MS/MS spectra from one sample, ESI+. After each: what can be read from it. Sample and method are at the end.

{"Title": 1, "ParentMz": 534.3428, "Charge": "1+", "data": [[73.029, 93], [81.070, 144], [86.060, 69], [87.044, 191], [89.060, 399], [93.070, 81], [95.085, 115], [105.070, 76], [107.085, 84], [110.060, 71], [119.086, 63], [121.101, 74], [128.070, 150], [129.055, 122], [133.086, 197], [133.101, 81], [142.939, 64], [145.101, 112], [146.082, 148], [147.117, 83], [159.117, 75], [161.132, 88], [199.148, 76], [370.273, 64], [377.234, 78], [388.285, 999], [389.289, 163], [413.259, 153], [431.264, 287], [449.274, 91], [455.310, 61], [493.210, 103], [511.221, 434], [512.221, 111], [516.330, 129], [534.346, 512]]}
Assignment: Precursor loses C6H10O4 to 388.285. By mass alone: 161.132 C12H17+, 159.117 C12H15+, 147.117 C11H15+, 146.082 C6H12NO3+, 145.101 C11H13+, 129.055 C6H9O3+, 128.070 C6H10NO2+, 121.101 C9H13+, 119.086 C9H11+, 110.060 C6H8NO+, 107.085 C8H11+, 105.070 C8H9+, 95.085 C7H11+, 93.070 C7H9+, 89.060 C4H9O2+, 87.044 C4H7O2+, 86.060 C4H8NO+, 81.070 C6H9+, 73.029 C3H5O2+. Often a marker: 89.060 (polyethylene glycol unit); isomers are possible. RT 4.4 min.

{"Title": 2, "ParentMz": 303.1697, "Charge": "1+", "data": [[120.081, 22], [124.076, 134, "C7H10NO+"], [138.091, 22], [148.076, 305, "C9H10NO+"], [166.086, 202, "C9H12NO2+"], [174.091, 22], [180.102, 307, "C10H14NO2+"], [202.123, 23], [214.110, 21], [215.118, 22], [226.123, 26], [228.125, 28], [230.141, 44], [231.149, 22], [243.149, 999, "C15H19N2O+ loss of C2H4O2"], [244.153, 82], [257.128, 23], [267.149, 30], [273.159, 56, "C16H21N2O2+ loss of CH2O"], [285.159, 51, "C17H21N2O2+ loss of H2O"], [287.138, 28], [303.170, 997, "C17H23N2O3+ (precursor)"]]}
Assignment: [M+H]+ of C17H22N2O3; a weak lead is CCC1=C(C)C(=O)NC1=Cc1[nH]c(C)c(CCC(=O)O)c1C or something close to it. Likely class: Tetrapyrroles and derivatives. RT 4.5 min.
Candidates for C17H22N2O3 [M+H]+, with the chance of each: CCC1=C(C)C(=O)NC1=Cc1[nH]c(C)c(CCC(=O)O)c1C: 29%; CCC1=C(CC)C(=Cc2[nH]cc(CCC(=O)O)c2C)NC1=O: 5%; CCC1=C(C)C(=O)NC1=Cc1cc(C)c(CCCC(=O)O)[nH]1: 4%; not listed: 62%

{"Title": 3, "ParentMz": 471.3073, "Charge": "1+", "data": [[81.070, 58, "C6H9+"], [89.060, 37], [93.070, 25, "C7H9+"], [95.086, 36, "C7H11+"], [105.070, 20, "C8H9+"], [107.085, 44, "C8H11+"], [109.101, 34, "C8H13+"], [119.086, 28, "C9H11+"], [121.101, 32, "C9H13+"], [125.096, 18, "C8H13O+"], [131.085, 17, "C10H11+"], [133.086, 20], [133.101, 29], [135.117, 21, "C10H15+"], [143.107, 25, "C8H15O2+"], [145.101, 44, "C11H13+"], [147.117, 35, "C11H15+"], [149.132, 25, "C11H17+"], [159.117, 28, "C12H15+"], [161.132, 24, "C12H17+"], [199.148, 26, "C15H19+"], [201.163, 43, "C15H21+"], [213.164, 22, "C16H21+"], [215.180, 35, "C16H23+"], [227.144, 20, "C16H19O+"], [227.179, 19, "C17H23+"], [245.153, 23, "C16H21O2+"], [309.257, 176, "C23H33+"], [310.261, 26], [319.242, 23, "C24H31+"], [337.252, 60, "C24H33O+"], [355.263, 189, "C24H35O2+"], [356.266, 28], [372.263, 23, "C22H37NaO3+•"], [401.305, 17, "C26H41O3+ loss of CH3NaO2"], [471.308, 999, "C27H44NaO5+ (precursor)"]]}
Assignment: Best ion formula, uncertain: C27H44NaO5+. Another ion of the same compound would help confirm this. RT 4.4 min.

{"Title": 4, "ParentMz": 500.3373, "Charge": "1+", "data": [[57.034, 45, "C3H5O+"], [59.050, 570, "C3H7O+"], [89.060, 21], [103.039, 15], [115.075, 23], [117.091, 232, "C6H13O2+"], [143.107, 150, "C8H15O2+"], [164.143, 33, "C11H18N+"], [175.133, 81, "C9H19O3+"], [176.144, 35, "C12H18N+"], [210.149, 32, "C12H20NO2+"], [222.149, 46, "C13H20NO2+"], [233.175, 22], [447.348, 14], [454.332, 67, "C29H44NO3+ loss of CH2O2"], [500.337, 999, "C30H46NO5+ (precursor)"]]}
Assignment: Best ion formula, uncertain: C30H46NO5+. A better scan would help confirm this. RT 4.5 min.

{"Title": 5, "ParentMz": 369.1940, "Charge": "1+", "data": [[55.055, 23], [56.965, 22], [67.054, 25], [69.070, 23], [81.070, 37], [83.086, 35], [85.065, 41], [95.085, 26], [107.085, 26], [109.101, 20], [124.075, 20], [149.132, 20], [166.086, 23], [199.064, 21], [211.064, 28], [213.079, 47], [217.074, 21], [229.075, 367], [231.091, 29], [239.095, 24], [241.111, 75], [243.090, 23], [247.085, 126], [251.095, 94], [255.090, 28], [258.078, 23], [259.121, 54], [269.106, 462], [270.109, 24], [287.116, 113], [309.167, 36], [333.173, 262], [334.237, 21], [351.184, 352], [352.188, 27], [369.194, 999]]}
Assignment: Precursor loses H2O to 351.184, 2 H2O to 333.173. By mass alone: 107.085 C8H11+, 95.085 C7H11+, 85.065 C5H9O+, 83.086 C6H11+, 81.070 C6H9+, 69.070 C5H9+, 67.054 C5H7+, 55.055 C4H7+. Formula candidates: C19H30ClN2O3+, score 0.21. RT 4.4 min.

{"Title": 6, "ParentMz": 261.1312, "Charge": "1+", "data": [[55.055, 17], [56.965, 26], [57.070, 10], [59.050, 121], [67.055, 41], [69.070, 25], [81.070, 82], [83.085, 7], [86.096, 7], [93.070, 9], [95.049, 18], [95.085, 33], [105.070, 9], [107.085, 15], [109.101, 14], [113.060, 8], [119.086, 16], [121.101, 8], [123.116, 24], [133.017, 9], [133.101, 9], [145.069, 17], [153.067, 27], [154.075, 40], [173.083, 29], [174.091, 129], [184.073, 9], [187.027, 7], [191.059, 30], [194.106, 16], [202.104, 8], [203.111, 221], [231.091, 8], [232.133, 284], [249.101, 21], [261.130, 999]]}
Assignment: Best ion formula, uncertain: C10H22NaO6+. Another ion of the same compound would help confirm this. RT 4.5 min.

{"Title": 7, "ParentMz": 295.1510, "Charge": "1+", "data": [[67.055, 19, "C5H7+"], [69.070, 13], [71.049, 217, "C4H7O+"], [79.054, 10], [81.070, 28, "C6H9+"], [83.086, 30, "C6H11+"], [93.070, 51, "C7H9+"], [95.049, 10], [95.085, 150, "C7H11+"], [97.065, 14], [107.086, 70, "C8H11+"], [109.101, 28, "C8H13+"], [135.117, 180, "C10H15+"], [136.120, 11], [153.127, 252, "C10H17O+"], [154.131, 13], [175.110, 65, "C10H16NaO+"], [213.149, 25, "C12H21O3+ loss of C2H3NaO2"], [235.130, 478, "C12H20NaO3+ loss of C2H4O2"], [236.134, 33], [277.215, 10], [295.151, 999, "C14H24NaO5+ (precursor)"]]}
Assignment: Ion C14H24NaO5+, likely [M+Na]+ of C14H24O5; structure open. A better scan would help confirm this. RT 4.5 min.

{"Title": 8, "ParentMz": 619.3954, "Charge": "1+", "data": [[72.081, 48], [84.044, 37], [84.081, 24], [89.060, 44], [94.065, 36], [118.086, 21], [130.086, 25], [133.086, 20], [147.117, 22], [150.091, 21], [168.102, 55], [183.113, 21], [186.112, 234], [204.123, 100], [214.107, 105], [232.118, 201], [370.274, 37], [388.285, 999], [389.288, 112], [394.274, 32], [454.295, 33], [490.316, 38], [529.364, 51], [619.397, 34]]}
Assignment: Formula candidates: C34H55N2O8+, score 0.35. RT 4.5 min.

{"Title": 9, "ParentMz": 497.1996, "Charge": "1+", "data": [[55.055, 80, "C4H7+"], [59.050, 177, "C3H7O+"], [67.055, 138, "C5H7+"], [69.070, 90, "C5H9+"], [79.054, 83, "C6H7+"], [81.070, 319, "C6H9+"], [89.060, 317, "C4H9O2+"], [91.054, 182, "C7H7+"], [93.070, 155, "C7H9+"], [95.086, 264, "C7H11+"], [99.081, 96, "C6H11O+"], [105.070, 237, "C8H9+"], [107.086, 163, "C8H11+"], [109.101, 207, "C8H13+"], [119.085, 133, "C9H11+"], [121.065, 80, "C8H9O+"], [121.101, 131, "C9H13+"], [131.070, 102, "C6H11O3+"], [131.086, 154, "C10H11+"], [133.086, 133], [133.101, 326], [135.117, 118, "C10H15+"], [145.101, 130, "C11H13+"], [147.080, 80, "C10H11O+"], [147.117, 120, "C11H15+"], [149.132, 85, "C11H17+"], [157.101, 127, "C12H13+"], [161.133, 128, "C12H17+"], [175.112, 481, "C12H15O+"], [235.133, 518, "C14H19O3+"], [257.114, 80, "C14H18NaO3+"], [317.137, 218, "C16H22NaO5+"], [377.157, 508, "C18H26NaO7+"], [417.259, 123], [437.176, 454], [497.198, 999, "C22H34NaO11+ (precursor)"]]}
Assignment: Best ion formula, uncertain: C22H34NaO11+. RT 4.5 min.

{"Title": 10, "ParentMz": 500.3784, "Charge": "1+", "data": [[57.034, 88, "C3H5O+"], [59.050, 999, "C3H7O+"], [99.080, 23], [115.075, 48, "C6H11O2+"], [117.091, 375, "C6H13O2+"], [175.133, 143, "C9H19O3+"], [233.175, 46, "C12H25O4+"]]}
Assignment: Likely PPG (8), CC(O)COC(C)COC(C)COC(C)COC(C)COC(C)COC(C)COC(C)CO (C24H50O9, [M+NH4]+). Likely class: Organooxygen compounds. RT 4.5 min.
Candidates for C24H50O9 [M+NH4]+, with the chance of each: PPG (8), CC(O)COC(C)COC(C)COC(C)COC(C)COC(C)COC(C)COC(C)CO: 72%; CC(O)COC(C)COC(C)COC(C)COCC(C)OCC(C)OCC(C)OCC(C)O: 6%; not listed: 22%

{"Title": 11, "ParentMz": 589.3019, "Charge": "1+", "data": [[89.060, 27], [121.089, 29], [133.086, 21], [143.107, 40], [211.123, 32], [225.138, 21], [297.123, 24], [299.138, 138, "C17H19N2O3+"], [301.154, 76, "C17H21N2O3+"], [333.183, 221, "C21H23N3O+•"], [334.186, 25], [346.191, 446, "C22H24N3O+"], [347.195, 52], [348.207, 426, "C22H26N3O+"], [349.211, 40], [392.197, 148, "C23H26N3O3+"], [404.196, 21], [405.205, 103], [406.212, 258, "C24H28N3O3+"], [407.216, 34], [421.236, 177], [422.241, 22], [447.215, 61, "C28H31O5+"], [450.202, 21], [464.218, 999, "C26H30N3O5+"], [465.225, 588, "C26H31N3O5+•"], [466.232, 118, "C26H32N3O5+"], [589.301, 237, "C33H41N4O6+ (precursor)"]]}
Assignment: Ion C33H41N4O6+, likely [M+H]+ of C33H40N4O6; structure open. Likely class: Tetrapyrroles and derivatives. RT 4.5 min.
Candidates for C33H40N4O6 [M+H]+, with the chance of each: CC=C1C(=CC2=NC(=Cc3[nH]c(CC4NC(=O)C(CC)=C4C)c(C)c3CCC(=O)O)C(CCC(=O)O)=C2C)NC(=O)C1C (in silico): 10%; not listed: 90%

{"Title": 12, "ParentMz": 297.1301, "Charge": "1+", "data": [[67.055, 44, "C5H7+"], [83.010, 18], [93.070, 16], [95.086, 762, "C7H11+"], [96.089, 25], [113.096, 21], [155.107, 85, "C9H15O2+"], [177.089, 21], [215.128, 73, "C11H19O4+ loss of C2H3NaO2"], [236.136, 19], [237.110, 388, "C11H18NaO4+ loss of C2H4O2"], [238.113, 20], [297.130, 999, "C13H22NaO6+ (precursor)"]]}
Assignment: Ion C13H22NaO6+, likely [M+Na]+ of C13H22O6; structure open. RT 4.4 min.
Candidates for C13H22O6 [M+Na]+, with the chance of each: (3,5-diacetyloxy-2,4-dimethylpentyl) acetate, CC(=O)OCC(C)C(OC(C)=O)C(C)COC(C)=O: 5%; 2,2-bis(acetyloxymethyl)pentyl acetate, CCCC(COC(C)=O)(COC(C)=O)COC(C)=O: 5%; 4,7-diacetyloxyheptyl acetate, CC(=O)OCCCC(CCCOC(C)=O)OC(C)=O: 4%; not listed: 86%

{"Title": 13, "ParentMz": 290.1955, "Charge": "1+", "data": [[57.034, 29], [67.054, 44, "C5H7+"], [69.070, 36], [71.049, 665, "C4H7O+"], [79.054, 24], [81.070, 72, "C6H9+"], [83.086, 103, "C6H11+"], [93.070, 143, "C7H9+"], [95.085, 624, "C7H11+"], [96.089, 20], [97.065, 50, "C6H9O+"], [107.085, 204, "C8H11+"], [109.101, 94, "C8H13+"], [135.117, 602, "C10H15+"], [136.120, 28], [153.127, 999, "C10H17O+"], [154.131, 55], [166.086, 61], [213.148, 242, "C12H21O3+ loss of C2H7NO2"], [256.157, 91], [257.160, 35]]}
Assignment: Ion C14H28NO5+, likely [M+NH4]+ of C14H24O5; structure open. RT 4.5 min.

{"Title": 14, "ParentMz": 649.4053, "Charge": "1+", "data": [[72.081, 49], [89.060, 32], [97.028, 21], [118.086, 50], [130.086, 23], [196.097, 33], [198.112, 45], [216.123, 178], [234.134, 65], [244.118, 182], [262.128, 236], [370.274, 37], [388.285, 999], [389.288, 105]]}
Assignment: By mass alone: 118.086 C5H12NO2+. Formula candidates: C35H57N2O9+, score 0.31. RT 4.4 min.

{"Title": 15, "ParentMz": 591.3638, "Charge": "1+", "data": [[84.045, 28], [87.044, 20], [89.060, 56], [90.055, 30], [94.065, 26], [102.055, 29], [122.060, 24], [124.076, 20], [133.086, 28], [140.070, 35], [155.081, 29], [158.081, 83, "C7H12NO3+"], [164.070, 26], [168.065, 23], [176.092, 37], [180.102, 29], [186.076, 145, "C8H12NO4+"], [203.102, 20], [204.087, 99, "C8H14NO5+"], [343.165, 999, "C19H23N2O4+"], [344.169, 105], [370.273, 36], [388.285, 616, "C24H38NO3+"], [389.289, 75], [394.274, 20], [429.229, 34], [447.243, 31], [466.234, 57], [467.238, 32], [501.332, 49, "C29H45N2O5+ loss of C3H6O3"], [527.198, 97], [591.363, 63, "C32H51N2O8+ (precursor)"]]}
Assignment: Ion C32H51N2O8+, likely [M+H]+ of C32H50N2O8; structure open. RT 4.4 min.

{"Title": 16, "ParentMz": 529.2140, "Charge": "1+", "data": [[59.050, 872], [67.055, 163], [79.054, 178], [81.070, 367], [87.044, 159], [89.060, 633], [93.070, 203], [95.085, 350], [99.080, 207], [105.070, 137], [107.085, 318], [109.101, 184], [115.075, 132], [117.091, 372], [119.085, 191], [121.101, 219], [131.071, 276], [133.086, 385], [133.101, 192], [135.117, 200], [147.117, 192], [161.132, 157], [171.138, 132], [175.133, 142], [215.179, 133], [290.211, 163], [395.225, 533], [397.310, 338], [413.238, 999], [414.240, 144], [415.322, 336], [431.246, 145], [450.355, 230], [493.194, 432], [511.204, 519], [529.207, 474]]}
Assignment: Precursor loses H2O to 511.204, 2 H2O to 493.194. By mass alone: 171.138 C10H19O2+, 161.132 C12H17+, 147.117 C11H15+, 135.117 C10H15+, 131.071 C6H11O3+, 121.101 C9H13+, 119.085 C9H11+, 117.091 C6H13O2+, 115.075 C6H11O2+, 109.101 C8H13+, 107.085 C8H11+, 105.070 C8H9+, 99.080 C6H11O+, 95.085 C7H11+, 93.070 C7H9+, 89.060 C4H9O2+, 87.044 C4H7O2+, 81.070 C6H9+, 79.054 C6H7+, 67.055 C5H7+, 59.050 C3H7O+. Often a marker: 89.060 (polyethylene glycol unit); isomers are possible. RT 4.6 min.

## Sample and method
Organism or sample type: Homo sapiens
Instrument: Q Exactive
Study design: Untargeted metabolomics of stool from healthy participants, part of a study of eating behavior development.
Material: stool
Extract: ethanol-water (9:1)
Clinical group: healthy
Method: C18 RP-UHPLC, Q Exactive, positive mode
Project: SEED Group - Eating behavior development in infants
Keywords: Metabolomics
